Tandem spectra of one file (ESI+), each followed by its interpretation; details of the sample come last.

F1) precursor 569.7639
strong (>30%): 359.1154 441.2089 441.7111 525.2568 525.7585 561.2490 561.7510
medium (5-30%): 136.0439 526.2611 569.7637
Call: No formula scored well. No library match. Observed at 3.3 min.

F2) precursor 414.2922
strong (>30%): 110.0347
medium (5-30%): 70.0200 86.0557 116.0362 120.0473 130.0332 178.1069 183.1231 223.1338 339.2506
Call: Fragments with one fitting formula: 110.0347 C4H4N3O+. No formula scored well. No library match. Observed at 3.9 min.

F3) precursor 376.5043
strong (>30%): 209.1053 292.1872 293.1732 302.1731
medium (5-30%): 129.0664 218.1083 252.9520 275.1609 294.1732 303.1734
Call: No formula scored well. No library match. Observed at 4.4 min.

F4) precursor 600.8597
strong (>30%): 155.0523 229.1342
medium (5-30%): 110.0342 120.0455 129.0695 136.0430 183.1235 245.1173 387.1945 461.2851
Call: Fragments with one fitting formula: 129.0695 C10H9+, 110.0342 C4H4N3O+. No formula scored well. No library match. Observed at 3.8 min.

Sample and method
Sample origin: Paenibacillus
Acquired on: impact HD
Study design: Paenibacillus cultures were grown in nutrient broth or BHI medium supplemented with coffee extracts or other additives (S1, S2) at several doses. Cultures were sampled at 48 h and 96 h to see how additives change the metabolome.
Material: bacterial culture extract
Time: 96 h
Medium: BHI
Study: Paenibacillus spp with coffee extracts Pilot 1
Tags: Paenibacillus, Coffee
MassIVE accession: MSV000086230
